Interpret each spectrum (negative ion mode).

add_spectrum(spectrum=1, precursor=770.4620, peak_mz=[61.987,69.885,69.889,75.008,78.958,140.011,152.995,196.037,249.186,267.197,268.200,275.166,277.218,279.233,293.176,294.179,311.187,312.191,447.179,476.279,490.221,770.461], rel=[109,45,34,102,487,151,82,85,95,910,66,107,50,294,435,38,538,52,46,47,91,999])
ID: Best ion formula, uncertain: C40H69NO11P-. Likely class: Glycerophospholipids. CE 27.5.
Fragment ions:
- m/z 140.011 C2H7NO4P-
- m/z 152.995 C3H6O5P-
- m/z 196.037 C5H11NO5P-
- m/z 249.186 C16H25O2-
- m/z 267.197 C16H27O3-
- m/z 275.166 C17H23O3-
- m/z 277.218 C18H29O2-
- m/z 279.233 C18H31O2-
- m/z 293.176 C17H25O4-
- m/z 311.187 C17H27O5-
- m/z 447.179 C20H32O9P-
- m/z 476.279 C23H43NO7P-
- m/z 490.221 C22H37NO9P-
- m/z 770.461 C40H69NO11P- precursor

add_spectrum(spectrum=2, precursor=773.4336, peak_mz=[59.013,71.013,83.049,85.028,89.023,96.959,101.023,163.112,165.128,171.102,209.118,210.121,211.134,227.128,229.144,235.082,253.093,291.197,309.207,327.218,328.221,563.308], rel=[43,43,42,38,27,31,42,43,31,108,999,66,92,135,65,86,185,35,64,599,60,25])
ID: Best ion formula, uncertain: C39H65O15-. CE 27.5.
Fragment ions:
- m/z 163.112 C11H15O-
- m/z 171.102 C9H15O3-
- m/z 209.118 C12H17O3-
- m/z 211.134 C12H19O3-
- m/z 227.128 C12H19O4-
- m/z 229.144 C12H21O4-
- m/z 235.082 C9H15O7-
- m/z 253.093 C9H17O8-
- m/z 309.207 C18H29O4-
- m/z 327.218 C18H31O5-

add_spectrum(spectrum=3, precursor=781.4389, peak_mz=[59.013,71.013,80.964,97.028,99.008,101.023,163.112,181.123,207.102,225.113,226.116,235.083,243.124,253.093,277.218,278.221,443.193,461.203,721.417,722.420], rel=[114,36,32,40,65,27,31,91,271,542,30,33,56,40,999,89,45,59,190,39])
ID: Best ion formula, uncertain: C41H65O14-. CE 27.5.
Fragment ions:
- m/z 181.123 C11H17O2-
- m/z 207.102 C12H15O3-
- m/z 225.113 C12H17O4-
- m/z 243.124 C12H19O5-
- m/z 253.093 C9H17O8-
- m/z 277.218 C18H29O2-
- m/z 443.193 C21H31O10-
- m/z 461.203 C21H33O11-
- m/z 721.417 C39H61O12- (loss of C2H4O2)

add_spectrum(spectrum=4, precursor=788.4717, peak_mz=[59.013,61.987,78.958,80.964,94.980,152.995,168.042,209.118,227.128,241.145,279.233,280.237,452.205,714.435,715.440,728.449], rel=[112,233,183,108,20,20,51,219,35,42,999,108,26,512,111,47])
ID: Best ion formula, uncertain: C40H71NO12P-. CE 27.5.
Fragment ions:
- m/z 168.042 C4H11NO4P-
- m/z 209.118 C12H17O3-
- m/z 241.145 C13H21O4-
- m/z 279.233 C18H31O2-
- m/z 714.435 C37H65NO10P- (loss of C3H6O2)
- m/z 728.449 C38H67NO10P- (loss of C2H4O2)

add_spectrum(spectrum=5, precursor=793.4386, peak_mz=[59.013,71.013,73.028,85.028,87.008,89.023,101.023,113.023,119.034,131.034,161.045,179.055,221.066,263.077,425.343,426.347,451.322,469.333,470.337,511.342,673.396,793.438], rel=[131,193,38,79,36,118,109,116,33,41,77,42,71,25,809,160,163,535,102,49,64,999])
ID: Likely formula C42H66O14 ([M-H]-, ion C42H65O14-). CE 27.5.
Fragment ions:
- m/z 87.008 C3H3O3-
- m/z 131.034 C5H7O4-
- m/z 179.055 C6H11O6-
- m/z 221.066 C8H13O7-
- m/z 425.343 C29H45O2-
- m/z 451.322 C30H43O3-
- m/z 469.333 C30H45O4-
- m/z 511.342 C32H47O5-
- m/z 673.396 C38H57O10-
- m/z 793.438 C42H65O14- precursor

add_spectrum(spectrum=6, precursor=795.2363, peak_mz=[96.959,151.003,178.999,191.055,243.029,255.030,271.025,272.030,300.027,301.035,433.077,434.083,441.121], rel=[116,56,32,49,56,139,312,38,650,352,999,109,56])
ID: Best ion formula, uncertain: C36H43O20-. CE 27.5.
Fragment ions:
- m/z 191.055 C7H11O6-
- m/z 243.029 C13H7O5-
- m/z 300.027 C15H8O7-•
- m/z 301.035 C15H9O7-
- m/z 433.077 C20H17O11-

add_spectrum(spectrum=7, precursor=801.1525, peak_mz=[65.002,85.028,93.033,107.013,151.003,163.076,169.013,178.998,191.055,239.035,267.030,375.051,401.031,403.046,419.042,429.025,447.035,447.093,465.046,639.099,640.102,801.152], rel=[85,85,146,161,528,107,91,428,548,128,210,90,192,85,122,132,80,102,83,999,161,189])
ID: Best ion formula, uncertain: C36H33O21-. CE 27.5.
Fragment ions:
- m/z 163.076 C10H11O2-
- m/z 191.055 C7H11O6-
- m/z 375.051 C21H11O7-
- m/z 447.093 C21H19O11-
- m/z 465.046 C23H13O11-
- m/z 639.099 C30H23O16-
- m/z 801.152 C36H33O21- precursor

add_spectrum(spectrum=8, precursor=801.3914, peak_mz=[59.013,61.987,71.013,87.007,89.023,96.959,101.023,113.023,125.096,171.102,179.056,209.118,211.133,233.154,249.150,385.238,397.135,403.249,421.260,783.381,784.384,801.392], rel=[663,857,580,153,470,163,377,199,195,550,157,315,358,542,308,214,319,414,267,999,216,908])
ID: Best ion formula, uncertain: C39H61O17-. CE 27.5.
Fragment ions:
- m/z 171.102 C9H15O3-
- m/z 179.056 C6H11O6-
- m/z 209.118 C12H17O3-
- m/z 211.133 C12H19O3-
- m/z 233.154 C15H21O2-
- m/z 249.150 C15H21O3-
- m/z 385.238 C24H33O4-
- m/z 397.135 C15H25O12-
- m/z 403.249 C24H35O5-
- m/z 421.260 C24H37O6-
- m/z 783.381 C39H59O16- (loss of H2O)
- m/z 801.392 C39H61O17- precursor

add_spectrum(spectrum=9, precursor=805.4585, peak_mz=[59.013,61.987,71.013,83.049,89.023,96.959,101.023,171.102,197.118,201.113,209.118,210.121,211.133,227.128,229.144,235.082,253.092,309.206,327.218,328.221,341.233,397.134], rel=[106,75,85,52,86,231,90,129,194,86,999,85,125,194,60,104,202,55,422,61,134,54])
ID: Best ion formula, uncertain: C40H69O16-. CE 27.5.
Fragment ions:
- m/z 171.102 C9H15O3-
- m/z 197.118 C11H17O3-
- m/z 201.113 C10H17O4-
- m/z 209.118 C12H17O3-
- m/z 211.133 C12H19O3-
- m/z 227.128 C12H19O4-
- m/z 229.144 C12H21O4-
- m/z 235.082 C9H15O7-
- m/z 253.092 C9H17O8-
- m/z 309.206 C18H29O4-
- m/z 327.218 C18H31O5-
- m/z 341.233 C19H33O5-
- m/z 397.134 C15H25O12-

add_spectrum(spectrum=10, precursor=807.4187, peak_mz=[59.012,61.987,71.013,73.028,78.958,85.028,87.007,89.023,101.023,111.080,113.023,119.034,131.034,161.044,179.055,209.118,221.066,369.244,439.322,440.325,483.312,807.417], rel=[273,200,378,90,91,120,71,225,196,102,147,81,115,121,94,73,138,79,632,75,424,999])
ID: Best ion formula, uncertain: C42H63O15-. CE 27.5.

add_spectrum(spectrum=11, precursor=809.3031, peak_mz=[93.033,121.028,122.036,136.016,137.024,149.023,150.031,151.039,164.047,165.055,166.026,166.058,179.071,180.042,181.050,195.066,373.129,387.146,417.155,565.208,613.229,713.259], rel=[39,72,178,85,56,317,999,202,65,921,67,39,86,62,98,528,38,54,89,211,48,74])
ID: By mass alone: 150.031 C6H4N3O2-, 122.036 C5H4N3O-. No formula scored well. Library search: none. CE 27.5.

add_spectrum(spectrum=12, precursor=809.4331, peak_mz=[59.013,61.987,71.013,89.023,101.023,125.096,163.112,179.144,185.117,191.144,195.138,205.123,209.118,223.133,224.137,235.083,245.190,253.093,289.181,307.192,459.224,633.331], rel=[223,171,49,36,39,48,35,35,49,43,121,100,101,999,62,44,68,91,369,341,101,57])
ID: Best ion formula, uncertain: C42H65O15-. CE 27.5.
Fragment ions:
- m/z 185.117 C10H17O3-
- m/z 191.144 C13H19O-
- m/z 195.138 C12H19O2-
- m/z 205.123 C13H17O2-
- m/z 209.118 C12H17O3-
- m/z 223.133 C13H19O3-
- m/z 235.083 C9H15O7-
- m/z 245.190 C17H25O-
- m/z 253.093 C9H17O8-
- m/z 289.181 C18H25O3-
- m/z 307.192 C18H27O4-
- m/z 459.224 C22H35O10-

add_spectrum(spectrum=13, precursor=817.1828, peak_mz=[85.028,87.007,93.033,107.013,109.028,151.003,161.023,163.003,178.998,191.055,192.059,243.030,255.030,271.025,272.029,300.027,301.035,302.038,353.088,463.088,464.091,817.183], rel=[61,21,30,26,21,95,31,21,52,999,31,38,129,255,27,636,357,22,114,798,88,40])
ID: Best ion formula, uncertain: C37H37O21-. CE 27.5.
Fragment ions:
- m/z 191.055 C7H11O6-
- m/z 300.027 C15H8O7-•
- m/z 301.035 C15H9O7-
- m/z 353.088 C16H17O9-
- m/z 463.088 C21H19O12-
- m/z 817.183 C37H37O21- precursor

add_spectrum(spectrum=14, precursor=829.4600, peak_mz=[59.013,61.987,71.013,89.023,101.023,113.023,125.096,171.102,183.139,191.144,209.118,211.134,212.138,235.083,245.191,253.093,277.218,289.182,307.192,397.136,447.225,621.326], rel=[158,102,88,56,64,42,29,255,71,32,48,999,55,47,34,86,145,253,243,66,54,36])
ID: Best ion formula, uncertain: C42H69O16-. CE 27.5.
Fragment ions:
- m/z 113.023 C5H5O3-
- m/z 171.102 C9H15O3-
- m/z 183.139 C11H19O2-
- m/z 209.118 C12H17O3-
- m/z 211.134 C12H19O3-
- m/z 235.083 C9H15O7-
- m/z 253.093 C9H17O8-
- m/z 277.218 C18H29O2-
- m/z 289.182 C18H25O3-
- m/z 307.192 C18H27O4-
- m/z 397.136 C15H25O12-
- m/z 447.225 C21H35O10-

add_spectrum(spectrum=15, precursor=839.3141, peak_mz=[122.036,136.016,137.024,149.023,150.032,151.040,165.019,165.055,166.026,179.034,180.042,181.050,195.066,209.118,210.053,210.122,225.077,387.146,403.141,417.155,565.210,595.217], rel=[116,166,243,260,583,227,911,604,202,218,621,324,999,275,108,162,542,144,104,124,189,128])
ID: [M-H]- of C43H52O17; a weak lead is 5'-Methoxyhedyotisol A, COc1cc(C(O)C(CO)Oc2c(OC)cc(C3OCC4C(c5cc(OC)c(OC(CO)C(O)c6cc(OC)c(O)c(OC)c6)c(OC)c5)OCC34)cc2OC)ccc1O or something close to it. Likely class: Furanoid lignans. CE 27.5.
Possible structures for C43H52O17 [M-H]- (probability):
- 5'-Methoxyhedyotisol A, COc1cc(C(O)C(CO)Oc2c(OC)cc(C3OCC4C(c5cc(OC)c(OC(CO)C(O)c6cc(OC)c(O)c(OC)c6)c(OC)c5)OCC34)cc2OC)ccc1O, p=0.22
- COc1cc(C(O)C(CO)Oc2c(OC)cc(C(O)C(CO)Oc3c(OC)cc(C4OCC5C(c6cc(OC)c(O)c(OC)c6)OCC45)cc3OC)cc2OC)ccc1O, p=0.16
- COc1ccc(C(O)C(CO)Oc2c(OC)cc(C3OCC4C(c5cc(OC)c(OC(CO)C(O)c6cc(OC)c(O)c(OC)c6)c(OC)c5)OCC34)cc2OC)cc1O, p=0.05
- not listed, p=0.57
Fragment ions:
- m/z 136.016 C7H4O3-•
- m/z 137.024 C7H5O3-
- m/z 149.023 C8H5O3-
- m/z 150.032 C8H6O3-•
- m/z 151.040 C8H7O3-
- m/z 165.019 C8H5O4-
- m/z 165.055 C9H9O3-
- m/z 166.026 C8H6O4-•
- m/z 179.034 C9H7O4-
- m/z 180.042 C9H8O4-•
- m/z 181.050 C9H9O4-
- m/z 195.066 C10H11O4-
- m/z 209.118 C12H17O3-
- m/z 210.053 C10H10O5-•
- m/z 225.077 C11H13O5-
- m/z 387.146 C21H23O7-
- m/z 403.141 C21H23O8-
- m/z 417.155 C22H25O8-
- m/z 565.210 C31H33O10-
- m/z 595.217 C32H35O11-

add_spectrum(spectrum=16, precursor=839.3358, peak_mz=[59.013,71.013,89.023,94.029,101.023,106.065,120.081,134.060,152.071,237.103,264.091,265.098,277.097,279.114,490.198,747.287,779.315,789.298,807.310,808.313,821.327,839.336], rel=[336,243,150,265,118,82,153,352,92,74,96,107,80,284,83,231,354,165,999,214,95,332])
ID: Best ion formula, uncertain: C41H51N4O15-. CE 27.5.
Fragment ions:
- m/z 106.065 C7H8N-
- m/z 134.060 C6H6N4-•
- m/z 237.103 C15H13N2O-
- m/z 265.098 C16H13N2O2-
- m/z 277.097 C17H13N2O2-
- m/z 279.114 C17H15N2O2-
- m/z 490.198 C27H28N3O6-
- m/z 747.287 C38H43N4O12- (loss of C3H8O3)
- m/z 779.315 C39H47N4O13- (loss of C2H4O2)
- m/z 789.298 C40H45N4O13- (loss of CH6O2)
- m/z 807.310 C40H47N4O14- (loss of CH4O)
- m/z 821.327 C41H49N4O14- (loss of H2O)
- m/z 839.336 C41H51N4O15- precursor

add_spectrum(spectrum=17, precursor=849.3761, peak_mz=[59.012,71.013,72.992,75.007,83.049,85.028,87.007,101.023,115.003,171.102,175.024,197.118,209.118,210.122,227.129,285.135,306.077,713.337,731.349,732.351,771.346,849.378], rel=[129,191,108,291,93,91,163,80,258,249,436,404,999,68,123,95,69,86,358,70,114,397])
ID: Best ion formula, uncertain: C39H61O20-. CE 27.5.
Fragment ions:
- m/z 171.102 C9H15O3-
- m/z 175.024 C6H7O6-
- m/z 197.118 C11H17O3-
- m/z 209.118 C12H17O3-
- m/z 227.129 C12H19O4-
- m/z 285.135 C14H21O6-
- m/z 713.337 C35H53O15-
- m/z 731.349 C35H55O16-
- m/z 771.346 C37H55O17- (loss of C2H6O3)
- m/z 849.378 C39H61O20- precursor

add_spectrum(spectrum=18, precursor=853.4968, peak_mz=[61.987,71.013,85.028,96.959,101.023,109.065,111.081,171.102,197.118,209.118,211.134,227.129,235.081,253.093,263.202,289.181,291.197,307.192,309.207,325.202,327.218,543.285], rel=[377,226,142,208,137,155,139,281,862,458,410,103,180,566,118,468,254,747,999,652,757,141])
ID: Best ion formula, uncertain: C45H73O15-. CE 27.5.
Fragment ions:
- m/z 111.081 C7H11O-
- m/z 171.102 C9H15O3-
- m/z 197.118 C11H17O3-
- m/z 209.118 C12H17O3-
- m/z 211.134 C12H19O3-
- m/z 227.129 C12H19O4-
- m/z 235.081 C9H15O7-
- m/z 253.093 C9H17O8-
- m/z 263.202 C17H27O2-
- m/z 289.181 C18H25O3-
- m/z 291.197 C18H27O3-
- m/z 307.192 C18H27O4-
- m/z 309.207 C18H29O4-
- m/z 325.202 C18H29O5-
- m/z 327.218 C18H31O5-

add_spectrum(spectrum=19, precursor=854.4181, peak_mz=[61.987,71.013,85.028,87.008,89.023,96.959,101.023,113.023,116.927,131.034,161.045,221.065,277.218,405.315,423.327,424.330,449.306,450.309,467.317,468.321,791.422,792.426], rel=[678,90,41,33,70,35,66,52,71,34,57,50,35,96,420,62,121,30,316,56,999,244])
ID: Best ion formula, uncertain: C42H64NO17-. CE 27.5.

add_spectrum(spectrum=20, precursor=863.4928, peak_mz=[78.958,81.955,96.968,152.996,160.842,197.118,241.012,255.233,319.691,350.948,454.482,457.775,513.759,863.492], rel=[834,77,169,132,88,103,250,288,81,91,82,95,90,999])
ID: Best ion formula, uncertain: C43H76O15P-. CE 27.5.

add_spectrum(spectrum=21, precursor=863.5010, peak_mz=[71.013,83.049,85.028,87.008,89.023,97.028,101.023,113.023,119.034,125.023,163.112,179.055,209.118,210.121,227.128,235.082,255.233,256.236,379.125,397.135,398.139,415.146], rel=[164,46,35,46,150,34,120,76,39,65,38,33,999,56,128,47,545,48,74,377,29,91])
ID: Best ion formula, uncertain: C43H75O17-. CE 27.5.
Fragment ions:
- m/z 125.023 C6H5O3-
- m/z 209.118 C12H17O3-
- m/z 227.128 C12H19O4-
- m/z 235.082 C9H15O7-
- m/z 255.233 C16H31O2-
- m/z 379.125 C15H23O11-
- m/z 397.135 C15H25O12-
- m/z 415.146 C15H27O13-

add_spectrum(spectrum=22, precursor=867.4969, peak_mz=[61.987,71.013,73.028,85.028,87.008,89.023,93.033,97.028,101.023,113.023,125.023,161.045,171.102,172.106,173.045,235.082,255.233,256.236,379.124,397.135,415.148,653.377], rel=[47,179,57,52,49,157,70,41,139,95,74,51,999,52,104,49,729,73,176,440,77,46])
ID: Best ion formula, uncertain: C42H75O18-. CE 27.5.
Fragment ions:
- m/z 125.023 C6H5O3-
- m/z 161.045 C6H9O5-
- m/z 171.102 C9H15O3-
- m/z 173.045 C7H9O5-
- m/z 235.082 C9H15O7-
- m/z 255.233 C16H31O2-
- m/z 379.124 C15H23O11-
- m/z 397.135 C15H25O12-
- m/z 415.148 C33H19-
- m/z 653.377 C31H57O14-

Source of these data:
Organism listed for the study: Kadsura longipedunculata
MS platform: Q Exactive
Data set: Reference metabolome of Kadsura longipedunculata, several tissues, redundant spectra removed
